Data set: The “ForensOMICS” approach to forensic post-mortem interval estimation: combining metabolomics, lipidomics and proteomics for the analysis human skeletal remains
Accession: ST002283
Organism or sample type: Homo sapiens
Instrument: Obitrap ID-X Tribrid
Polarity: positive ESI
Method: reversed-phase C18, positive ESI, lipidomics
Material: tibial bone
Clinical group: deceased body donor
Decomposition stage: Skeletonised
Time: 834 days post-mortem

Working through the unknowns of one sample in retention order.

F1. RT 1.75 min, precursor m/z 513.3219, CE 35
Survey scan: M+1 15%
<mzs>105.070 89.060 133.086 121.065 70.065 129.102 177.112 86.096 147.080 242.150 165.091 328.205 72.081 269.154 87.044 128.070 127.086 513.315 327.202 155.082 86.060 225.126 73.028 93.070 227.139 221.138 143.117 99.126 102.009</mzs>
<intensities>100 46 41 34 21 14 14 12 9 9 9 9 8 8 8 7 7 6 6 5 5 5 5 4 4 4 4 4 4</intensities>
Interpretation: By mass alone: 155.082 C7H11N2O2+, 129.102 C6H13N2O+, 128.070 C6H10NO2+, 127.086 C6H11N2O+, 121.065 C8H9O+, 105.070 C8H9+, 89.060 C4H9O2+, 87.044 C4H7O2+, 86.096 C5H12N+, 72.081 C4H10N+, 70.065 C4H8N+. Possible markers: 89.060 (polyethylene glycol unit), 70.065 (proline immonium). No confident formula. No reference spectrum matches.

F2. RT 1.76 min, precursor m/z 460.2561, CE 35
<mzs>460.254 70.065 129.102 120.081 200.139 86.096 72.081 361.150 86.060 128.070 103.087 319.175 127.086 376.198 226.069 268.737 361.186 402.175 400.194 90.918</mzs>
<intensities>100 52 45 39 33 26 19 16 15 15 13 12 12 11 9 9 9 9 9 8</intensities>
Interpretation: By mass alone: 129.102 C6H13N2O+, 128.070 C6H10NO2+, 127.086 C6H11N2O+, 120.081 C8H10N+, 103.087 C4H11N2O+, 86.096 C5H12N+, 86.060 C4H8NO+, 72.081 C4H10N+, 70.065 C4H8N+. Possible markers: 120.081 (phenylalanine immonium), 86.096 (leucine or isoleucine immonium), 70.065 (proline immonium). No confident formula. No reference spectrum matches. The spectrum may be mixed.

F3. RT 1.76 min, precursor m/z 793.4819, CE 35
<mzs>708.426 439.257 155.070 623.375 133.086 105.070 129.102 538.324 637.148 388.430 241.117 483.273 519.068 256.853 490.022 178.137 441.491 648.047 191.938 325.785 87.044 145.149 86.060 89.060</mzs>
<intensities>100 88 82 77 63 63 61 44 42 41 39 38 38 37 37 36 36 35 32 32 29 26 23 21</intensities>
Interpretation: By mass alone: 155.070 C8H11O3+, 129.102 C6H13N2O+, 105.070 C8H9+, 89.060 C4H9O2+, 87.044 C4H7O2+, 86.060 C4H8NO+. Possible markers: 89.060 (polyethylene glycol unit). No confident formula. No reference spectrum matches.

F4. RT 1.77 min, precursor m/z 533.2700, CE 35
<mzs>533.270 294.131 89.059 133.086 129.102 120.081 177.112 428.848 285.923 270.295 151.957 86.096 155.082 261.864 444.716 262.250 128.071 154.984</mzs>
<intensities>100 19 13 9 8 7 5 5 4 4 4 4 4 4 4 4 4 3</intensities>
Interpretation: By mass alone: 155.082 C7H11N2O2+, 129.102 C6H13N2O+, 128.071 C6H10NO2+, 120.081 C8H10N+, 89.059 C4H9O2+, 86.096 C5H12N+. Possible markers: 120.081 (phenylalanine immonium), 89.059 (polyethylene glycol unit), 86.096 (leucine or isoleucine immonium). Candidate ion formulas, none certain: C24H41N2O11+ (65% of fragment height). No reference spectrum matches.

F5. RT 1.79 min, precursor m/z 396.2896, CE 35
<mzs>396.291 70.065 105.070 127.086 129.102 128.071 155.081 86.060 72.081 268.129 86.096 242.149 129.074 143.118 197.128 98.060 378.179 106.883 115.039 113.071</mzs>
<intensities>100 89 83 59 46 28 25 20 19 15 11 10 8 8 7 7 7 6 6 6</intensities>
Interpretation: By mass alone: 155.081 C7H11N2O2+, 143.118 C7H15N2O+, 129.102 C6H13N2O+, 128.071 C6H10NO2+, 127.086 C6H11N2O+, 115.039 C5H7O3+, 113.071 C5H9N2O+, 105.070 C8H9+, 98.060 C5H8NO+, 86.096 C5H12N+, 86.060 C4H8NO+, 72.081 C4H10N+, 70.065 C4H8N+. Possible markers: 70.065 (proline immonium). No confident formula. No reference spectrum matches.

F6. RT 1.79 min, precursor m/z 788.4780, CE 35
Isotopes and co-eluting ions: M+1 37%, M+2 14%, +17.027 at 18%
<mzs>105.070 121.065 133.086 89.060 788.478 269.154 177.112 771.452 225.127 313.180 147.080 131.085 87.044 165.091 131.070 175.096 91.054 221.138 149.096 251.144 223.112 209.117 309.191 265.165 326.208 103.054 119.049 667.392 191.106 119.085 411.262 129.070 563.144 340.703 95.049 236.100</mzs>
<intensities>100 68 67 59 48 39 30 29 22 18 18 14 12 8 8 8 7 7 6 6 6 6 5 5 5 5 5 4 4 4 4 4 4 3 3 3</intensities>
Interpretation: Likely formula C40H66O14 ([M+NH4]+, ion C40H70NO14+). Confidence 0.78.
Annotated peaks: 87.044 C4H7O2+; 89.060 C4H9O2+; 91.054 C7H7+; 103.054 C8H7+; 105.070 C8H9+; 119.049 C8H7O+; 121.065 C8H9O+; 131.070 C6H11O3+; 131.085 C10H11+; 147.080 C10H11O+; 149.096 C10H13O+; 165.091 C10H13O2+; 175.096 C8H15O4+; 177.112 C8H17O4+; 191.106 C12H15O2+; 209.117 C12H17O3+; 221.138 C10H21O5+; 223.112 C16H15O+; 225.127 C16H17O+; 251.144 C18H19O+; 269.154 C18H21O2+; 309.191 C14H29O7+; 313.180 C20H25O3+; 771.452 C40H67O14+ (NH3 lost); 788.478 precursor

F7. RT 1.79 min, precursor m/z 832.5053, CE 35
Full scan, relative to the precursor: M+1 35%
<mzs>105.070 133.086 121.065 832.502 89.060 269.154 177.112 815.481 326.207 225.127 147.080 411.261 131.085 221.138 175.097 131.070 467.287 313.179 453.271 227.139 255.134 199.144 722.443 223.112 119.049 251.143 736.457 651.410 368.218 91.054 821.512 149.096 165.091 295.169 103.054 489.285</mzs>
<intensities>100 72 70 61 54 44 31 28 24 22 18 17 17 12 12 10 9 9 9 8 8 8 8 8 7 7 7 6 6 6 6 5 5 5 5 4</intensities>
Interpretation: Likely formula C42H70O15 ([M+NH4]+, ion C42H74NO15+). Confidence 0.80.
Annotated peaks: 89.060 C4H9O2+; 91.054 C7H7+; 103.054 C8H7+; 105.070 C8H9+; 119.049 C8H7O+; 121.065 C8H9O+; 131.070 C6H11O3+; 131.085 C10H11+; 147.080 C10H11O+; 149.096 C10H13O+; 165.091 C10H13O2+; 175.097 C8H15O4+; 177.112 C8H17O4+; 221.138 C10H21O5+; 223.112 C16H15O+; 225.127 C16H17O+; 251.143 C18H19O+; 269.154 C18H21O2+; 295.169 C20H23O2+; 313.179 C20H25O3+; 326.207 C18H30O5+•; 411.261 C22H37NO6+•; 651.410 C36H59O10+ (C6H15NO5 lost); 815.481 C42H71O15+ (NH3 lost); 832.502 precursor

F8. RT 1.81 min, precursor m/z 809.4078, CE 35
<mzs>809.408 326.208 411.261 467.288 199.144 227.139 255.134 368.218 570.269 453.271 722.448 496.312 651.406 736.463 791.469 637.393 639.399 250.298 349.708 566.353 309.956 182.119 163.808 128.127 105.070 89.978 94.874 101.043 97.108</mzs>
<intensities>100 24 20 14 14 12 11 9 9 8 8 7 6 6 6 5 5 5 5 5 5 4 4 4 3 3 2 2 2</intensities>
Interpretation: Tentative composition C40H66KO14+. This ion alone may not settle the call.

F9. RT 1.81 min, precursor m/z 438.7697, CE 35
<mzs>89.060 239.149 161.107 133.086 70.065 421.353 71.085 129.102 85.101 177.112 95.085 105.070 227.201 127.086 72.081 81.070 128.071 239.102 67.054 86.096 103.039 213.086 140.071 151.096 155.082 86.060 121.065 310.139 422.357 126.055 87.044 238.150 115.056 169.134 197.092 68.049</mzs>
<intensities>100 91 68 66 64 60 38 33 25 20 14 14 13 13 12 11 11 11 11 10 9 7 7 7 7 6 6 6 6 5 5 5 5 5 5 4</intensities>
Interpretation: By mass alone: 161.107 C10H13N2+, 155.082 C7H11N2O2+, 151.096 C6H15O4+, 140.071 C7H10NO2+, 129.102 C6H13N2O+, 128.071 C6H10NO2+, 127.086 C6H11N2O+, 126.055 C6H8NO2+, 121.065 C8H9O+, 105.070 C8H9+, 103.039 C4H7O3+, 95.085 C7H11+, 89.060 C4H9O2+, 87.044 C4H7O2+, 86.096 C5H12N+, 86.060 C4H8NO+, 85.101 C6H13+, 81.070 C6H9+, 72.081 C4H10N+, 71.085 C5H11+, 70.065 C4H8N+, 67.054 C5H7+. Possible markers: 89.060 (polyethylene glycol unit), 70.065 (proline immonium). No confident formula. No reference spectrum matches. The spectrum may be mixed.

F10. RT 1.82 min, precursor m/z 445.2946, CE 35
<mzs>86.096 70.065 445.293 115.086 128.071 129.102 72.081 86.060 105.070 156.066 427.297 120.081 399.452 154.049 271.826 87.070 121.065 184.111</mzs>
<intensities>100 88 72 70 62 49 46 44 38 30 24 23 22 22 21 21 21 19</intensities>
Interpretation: By mass alone: 129.102 C6H13N2O+, 128.071 C6H10NO2+, 121.065 C8H9O+, 120.081 C8H10N+, 115.086 C5H11N2O+, 105.070 C8H9+, 86.096 C5H12N+, 86.060 C4H8NO+, 72.081 C4H10N+, 70.065 C4H8N+. Possible markers: 120.081 (phenylalanine immonium), 86.096 (leucine or isoleucine immonium), 70.065 (proline immonium). No confident formula. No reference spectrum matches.

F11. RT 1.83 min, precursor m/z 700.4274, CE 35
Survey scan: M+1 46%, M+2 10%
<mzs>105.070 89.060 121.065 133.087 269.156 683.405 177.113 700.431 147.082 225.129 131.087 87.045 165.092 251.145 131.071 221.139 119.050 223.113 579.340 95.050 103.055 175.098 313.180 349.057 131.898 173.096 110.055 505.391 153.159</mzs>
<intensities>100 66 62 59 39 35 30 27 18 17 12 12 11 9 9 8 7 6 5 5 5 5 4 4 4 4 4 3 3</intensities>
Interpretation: By mass alone: 103.055 C8H7+, 95.050 C6H7O+, 89.060 C4H9O2+, 87.045 C4H7O2+. Possible markers: 89.060 (polyethylene glycol unit). No confident formula. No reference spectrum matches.

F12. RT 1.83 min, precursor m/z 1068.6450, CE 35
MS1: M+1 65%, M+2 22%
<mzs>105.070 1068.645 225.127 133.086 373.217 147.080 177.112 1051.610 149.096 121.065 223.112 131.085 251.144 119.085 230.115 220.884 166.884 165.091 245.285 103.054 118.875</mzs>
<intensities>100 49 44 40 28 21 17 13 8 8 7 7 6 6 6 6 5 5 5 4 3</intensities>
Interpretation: By mass alone: 165.091 C10H13O2+, 149.096 C10H13O+, 131.085 C10H11+, 121.065 C8H9O+, 119.085 C9H11+, 105.070 C8H9+. No confident formula. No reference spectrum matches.

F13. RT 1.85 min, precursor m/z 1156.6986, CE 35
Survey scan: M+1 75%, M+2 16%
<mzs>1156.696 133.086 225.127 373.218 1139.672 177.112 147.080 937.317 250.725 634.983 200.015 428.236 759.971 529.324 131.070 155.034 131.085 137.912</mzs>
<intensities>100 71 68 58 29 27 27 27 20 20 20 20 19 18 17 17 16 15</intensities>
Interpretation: Mass differences fit NH3 to 1139.672. By mass alone: 155.034 C7H7O4+, 131.085 C10H11+, 131.070 C6H11O3+. No confident formula. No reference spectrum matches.

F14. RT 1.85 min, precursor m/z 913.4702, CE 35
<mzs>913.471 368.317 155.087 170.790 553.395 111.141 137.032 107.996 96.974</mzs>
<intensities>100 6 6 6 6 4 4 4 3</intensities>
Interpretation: Tentative composition C48H74KO14+. This ion alone may not settle the call.

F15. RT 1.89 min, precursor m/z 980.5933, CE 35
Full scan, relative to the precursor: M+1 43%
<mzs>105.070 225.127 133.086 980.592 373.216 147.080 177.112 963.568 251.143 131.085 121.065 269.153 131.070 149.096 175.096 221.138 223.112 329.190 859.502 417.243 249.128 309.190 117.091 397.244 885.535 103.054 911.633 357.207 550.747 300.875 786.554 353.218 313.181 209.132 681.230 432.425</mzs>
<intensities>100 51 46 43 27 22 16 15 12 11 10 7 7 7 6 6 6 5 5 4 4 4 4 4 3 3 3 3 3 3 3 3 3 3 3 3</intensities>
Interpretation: Mass differences fit NH3 to 963.568. By mass alone: 149.096 C10H13O+, 131.085 C10H11+, 131.070 C6H11O3+, 121.065 C8H9O+, 105.070 C8H9+. No confident formula. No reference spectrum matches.

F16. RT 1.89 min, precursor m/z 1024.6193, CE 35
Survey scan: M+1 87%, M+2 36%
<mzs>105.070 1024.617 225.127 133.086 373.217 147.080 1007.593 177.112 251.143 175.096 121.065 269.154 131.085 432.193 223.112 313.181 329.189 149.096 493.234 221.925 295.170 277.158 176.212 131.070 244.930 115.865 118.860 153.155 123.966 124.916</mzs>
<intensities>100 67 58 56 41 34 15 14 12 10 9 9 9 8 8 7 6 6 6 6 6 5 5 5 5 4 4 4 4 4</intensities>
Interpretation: Tentative composition C49H95KNO18+. This ion alone may not settle the call. Confidence 0.61.
Annotated peaks: 105.070 C8H9+; 121.065 C8H9O+; 131.070 C6H11O3+; 131.085 C10H11+; 147.080 C10H11O+; 149.096 C10H13O+; 175.096 C8H15O4+; 177.112 C8H17O4+; 223.112 C16H15O+; 225.127 C16H17O+; 251.143 C18H19O+; 269.154 C18H21O2+; 277.158 C20H21O+; 295.170 C20H23O2+; 329.189 C24H25O+; 373.217 C26H29O2+; 432.193 C25H31KNO3+; 493.234 C28H38KO5+; 1007.593 C49H92KO18+ (NH3 lost); 1024.617 precursor
